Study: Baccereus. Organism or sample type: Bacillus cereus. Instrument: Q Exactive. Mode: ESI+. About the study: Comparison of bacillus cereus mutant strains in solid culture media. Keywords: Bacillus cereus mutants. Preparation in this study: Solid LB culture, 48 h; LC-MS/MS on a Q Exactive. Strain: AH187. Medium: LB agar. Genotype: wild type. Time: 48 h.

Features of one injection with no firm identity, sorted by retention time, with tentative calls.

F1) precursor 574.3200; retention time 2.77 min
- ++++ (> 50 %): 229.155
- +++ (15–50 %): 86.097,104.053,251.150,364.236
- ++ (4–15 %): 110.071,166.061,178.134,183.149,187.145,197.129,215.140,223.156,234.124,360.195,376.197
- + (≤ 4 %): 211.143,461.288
Low-mass fragments fit 110.071 C5H8N3+, 86.097 C5H12N+.

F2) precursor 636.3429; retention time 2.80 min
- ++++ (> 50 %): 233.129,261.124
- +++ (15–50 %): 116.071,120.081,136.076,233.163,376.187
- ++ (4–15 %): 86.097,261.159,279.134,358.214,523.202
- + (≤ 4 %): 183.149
Ion C34H46N5O7+, likely [M+H]+ of C34H45N5O7; structure open. A better scan would help confirm this. Confidence 0.86.
Fragment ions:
376.187 C19H26N3O5+
358.214 C20H28N3O3+
279.134 C14H19N2O4+
261.159 C15H21N2O2+
261.124 C14H17N2O3+
233.129 C13H17N2O2+
136.076 C8H10NO+
120.081 C8H10N+
116.071 C5H10NO2+
86.097 C5H12N+

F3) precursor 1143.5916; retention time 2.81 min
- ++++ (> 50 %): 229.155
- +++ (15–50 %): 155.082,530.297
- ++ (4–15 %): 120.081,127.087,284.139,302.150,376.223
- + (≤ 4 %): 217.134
Low-mass fragments fit 155.082 C7H11N2O2+, 127.087 C6H11N2O+, 120.081 C8H10N+.

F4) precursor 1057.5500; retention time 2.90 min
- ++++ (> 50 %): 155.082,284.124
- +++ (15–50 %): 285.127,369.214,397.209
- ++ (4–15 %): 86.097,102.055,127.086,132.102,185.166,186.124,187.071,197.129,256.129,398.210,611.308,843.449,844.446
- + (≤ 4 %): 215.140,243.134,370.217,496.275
Low-mass fragments fit 155.082 C7H11N2O2+, 86.097 C5H12N+.

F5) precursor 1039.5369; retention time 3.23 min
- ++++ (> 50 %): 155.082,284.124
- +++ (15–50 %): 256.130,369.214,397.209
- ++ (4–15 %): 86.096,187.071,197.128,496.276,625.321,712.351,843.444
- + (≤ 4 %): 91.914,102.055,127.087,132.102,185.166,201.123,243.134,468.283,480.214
Low-mass fragments fit 155.082 C7H11N2O2+, 86.096 C5H12N+.

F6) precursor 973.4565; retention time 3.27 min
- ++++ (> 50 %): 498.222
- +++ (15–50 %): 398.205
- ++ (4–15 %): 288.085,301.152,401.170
Ion C48H66N6NaO14+, likely [2M+Na]+ of C24H33N3O7; structure open. Class: Carboxylic acids and derivatives. Another ion of the same compound would help confirm this. Confidence 0.88.

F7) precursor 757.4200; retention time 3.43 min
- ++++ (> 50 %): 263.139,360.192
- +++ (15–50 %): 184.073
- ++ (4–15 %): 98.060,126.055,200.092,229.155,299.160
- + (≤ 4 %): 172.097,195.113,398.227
Low-mass fragments fit 126.055 C6H8NO2+, 98.060 C5H8NO+.

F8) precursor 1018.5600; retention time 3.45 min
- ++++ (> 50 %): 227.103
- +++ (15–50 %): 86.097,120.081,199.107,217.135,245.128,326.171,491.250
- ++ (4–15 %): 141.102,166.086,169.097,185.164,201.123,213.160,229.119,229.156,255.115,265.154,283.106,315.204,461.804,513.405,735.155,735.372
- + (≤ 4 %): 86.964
Low-mass fragments fit 169.097 C8H13N2O2+, 141.102 C7H13N2O+, 120.081 C8H10N+, 86.097 C5H12N+.

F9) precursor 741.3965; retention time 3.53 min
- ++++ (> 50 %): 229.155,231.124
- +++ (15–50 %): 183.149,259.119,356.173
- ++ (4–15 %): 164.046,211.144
Candidate ion formulas, none certain: C32H61N4O13S+ (90% of fragment height).

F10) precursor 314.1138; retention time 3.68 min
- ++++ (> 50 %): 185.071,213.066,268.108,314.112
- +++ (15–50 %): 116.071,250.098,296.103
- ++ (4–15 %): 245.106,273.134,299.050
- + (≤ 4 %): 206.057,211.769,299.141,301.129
[M+H]+ of C16H15N3O4; best candidate, uncertain: CC(O)C(NC(=O)c1cc2c(cn1)[nH]c1ccccc12)C(=O)O. Confidence 0.63.
Fragment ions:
314.112 precursor
296.103 C16H14N3O3+
268.108 C15H14N3O2+
250.098 C15H12N3O+
245.106 C14H15NO3+•
213.066 C12H9N2O2+
185.071 C11H9N2O+
116.071 C5H10NO2+
Ranked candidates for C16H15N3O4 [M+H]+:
CC(O)C(NC(=O)c1cc2c(cn1)[nH]c1ccccc12)C(=O)O 0.63
none of these 0.37

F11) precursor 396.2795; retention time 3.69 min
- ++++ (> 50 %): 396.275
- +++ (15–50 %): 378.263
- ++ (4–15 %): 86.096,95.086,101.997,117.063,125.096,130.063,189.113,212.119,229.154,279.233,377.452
Low-mass fragments fit 95.086 C7H11+, 86.096 C5H12N+.

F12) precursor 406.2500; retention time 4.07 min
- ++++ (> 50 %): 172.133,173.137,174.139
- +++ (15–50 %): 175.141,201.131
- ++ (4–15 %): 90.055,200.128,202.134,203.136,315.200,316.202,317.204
Low-mass fragments fit 172.133 C9H18NO2+, 90.055 C3H8NO2+.

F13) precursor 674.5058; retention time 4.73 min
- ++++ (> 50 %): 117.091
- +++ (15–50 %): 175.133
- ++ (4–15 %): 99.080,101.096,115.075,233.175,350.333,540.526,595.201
Likely PPG (11), CC(O)COC(C)COC(C)COC(C)COC(C)COC(C)COC(C)COC(C)COC(C)COC(C)COC(C)CO (C33H68O12, [M+NH4]+). Confidence 0.70.
Fragment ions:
233.175 C12H25O4+
175.133 C9H19O3+
117.091 C6H13O2+
115.075 C6H11O2+
101.096 C6H13O+
99.080 C6H11O+
Ranked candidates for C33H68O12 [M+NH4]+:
PPG (11), CC(O)COC(C)COC(C)COC(C)COC(C)COC(C)COC(C)COC(C)COC(C)COC(C)COC(C)CO 0.70
none of these 0.30

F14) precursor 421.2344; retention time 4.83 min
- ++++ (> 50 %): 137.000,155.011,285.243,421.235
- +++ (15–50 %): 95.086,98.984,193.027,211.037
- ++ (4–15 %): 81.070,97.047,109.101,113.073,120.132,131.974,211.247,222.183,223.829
Likely the lipid LPG 14:0 (C20H41O9P, [M+H-2H2O]+). Confidence 0.74.
Fragment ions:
421.235 precursor
285.243 C17H33O3+
211.037 C6H12O6P+
193.027 C6H10O5P+
155.011 C3H8O5P+
137.000 C3H6O4P+
109.101 C8H13+
98.984 H4O4P+
95.086 C7H11+
81.070 C6H9+

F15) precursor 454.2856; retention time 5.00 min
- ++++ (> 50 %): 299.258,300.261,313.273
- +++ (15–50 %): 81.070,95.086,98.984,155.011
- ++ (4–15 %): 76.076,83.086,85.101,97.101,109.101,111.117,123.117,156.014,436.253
Low-mass fragments fit 123.117 C9H15+, 111.117 C8H15+, 109.101 C8H13+, 97.101 C7H13+, 95.086 C7H11+, 85.101 C6H13+, 83.086 C6H11+, 81.070 C6H9+, 76.076 C3H10NO+.
